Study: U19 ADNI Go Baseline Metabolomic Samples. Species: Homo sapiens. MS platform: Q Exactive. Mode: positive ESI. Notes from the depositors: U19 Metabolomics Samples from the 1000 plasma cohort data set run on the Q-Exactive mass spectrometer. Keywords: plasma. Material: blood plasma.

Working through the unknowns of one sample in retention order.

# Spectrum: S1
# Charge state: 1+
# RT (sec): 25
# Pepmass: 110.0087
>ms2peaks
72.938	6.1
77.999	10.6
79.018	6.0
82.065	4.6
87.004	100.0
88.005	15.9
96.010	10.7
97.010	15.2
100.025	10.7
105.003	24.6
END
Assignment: Probably not a sample metabolite as such: magnesium adduct ion, MgC3H4NO2+.

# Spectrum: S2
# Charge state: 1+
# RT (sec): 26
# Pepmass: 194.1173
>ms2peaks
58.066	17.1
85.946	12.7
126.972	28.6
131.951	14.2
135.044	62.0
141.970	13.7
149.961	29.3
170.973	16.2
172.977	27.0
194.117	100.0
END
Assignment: Composition C11H16NO2+; not identified further. This scan alone may not settle the call.

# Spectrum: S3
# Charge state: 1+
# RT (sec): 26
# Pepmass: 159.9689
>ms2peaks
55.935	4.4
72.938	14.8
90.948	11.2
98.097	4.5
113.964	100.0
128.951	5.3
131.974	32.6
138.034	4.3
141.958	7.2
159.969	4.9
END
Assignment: Likely inorganic or metal-containing ion.

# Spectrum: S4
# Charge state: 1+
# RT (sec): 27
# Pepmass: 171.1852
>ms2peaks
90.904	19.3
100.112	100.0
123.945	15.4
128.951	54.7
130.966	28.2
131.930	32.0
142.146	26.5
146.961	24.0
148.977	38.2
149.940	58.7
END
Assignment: Ion C10H23N2+, likely [M+H]+ of C10H22N2; structure open. Much of the strong signal is not assigned to this ion.

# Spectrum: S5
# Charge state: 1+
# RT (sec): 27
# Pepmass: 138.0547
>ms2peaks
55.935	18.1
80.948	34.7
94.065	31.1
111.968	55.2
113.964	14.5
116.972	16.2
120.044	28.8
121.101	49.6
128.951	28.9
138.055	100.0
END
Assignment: Composition C7H8NO2+; not identified further.

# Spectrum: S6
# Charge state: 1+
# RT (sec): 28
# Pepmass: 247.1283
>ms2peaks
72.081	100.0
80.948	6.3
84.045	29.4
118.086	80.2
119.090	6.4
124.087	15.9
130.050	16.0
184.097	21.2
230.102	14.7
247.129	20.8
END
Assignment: Tentatively gamma-glutamylvaline, CC(C)C(NC(=O)CCC(N)C(=O)O)C(=O)O (C10H18N2O5, [M+H]+). Class: Carboxylic acids and derivatives.
Peak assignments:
72.081 = C4H10N+
84.045 = C4H6NO+
118.086 = C5H12NO2+
130.050 = C5H8NO3+
184.097 = C9H14NO3+ (loss of CH5NO2)
230.102 = C10H16NO5+ (loss of NH3)
247.129 = precursor
Structure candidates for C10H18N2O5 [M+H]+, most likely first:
gamma-glutamylvaline, CC(C)C(NC(=O)CCC(N)C(=O)O)C(=O)O, p=0.70
2-amino-5-[[(1S)-1-carboxybutyl]amino]-5-oxopentanoic acid, CCCC(NC(=O)CCC(N)C(=O)O)C(=O)O, p=0.04
not listed, p=0.26

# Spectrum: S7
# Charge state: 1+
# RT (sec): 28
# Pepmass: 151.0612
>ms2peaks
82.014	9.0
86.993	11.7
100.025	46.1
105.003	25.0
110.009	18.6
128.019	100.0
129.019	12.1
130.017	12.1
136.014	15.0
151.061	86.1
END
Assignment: Best ion formula, uncertain: C6H7N4O+. This spectrum alone may not be enough to confirm it. Much of the strong signal is not assigned to this ion.

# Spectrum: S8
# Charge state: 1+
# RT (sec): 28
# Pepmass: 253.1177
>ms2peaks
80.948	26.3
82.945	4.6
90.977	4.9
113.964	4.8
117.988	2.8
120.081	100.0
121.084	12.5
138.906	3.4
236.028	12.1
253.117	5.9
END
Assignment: [M+H]+ of C12H16N2O4; probably H-Phe-Ser-OH, NC(Cc1ccccc1)C(=O)NC(CO)C(=O)O or a near isomer. Class: Carboxylic acids and derivatives.
Peak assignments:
120.081 = C8H10N+
253.117 = precursor
Structure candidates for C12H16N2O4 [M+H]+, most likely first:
H-Phe-Ser-OH, NC(Cc1ccccc1)C(=O)NC(CO)C(=O)O, p=0.72
not listed, p=0.28
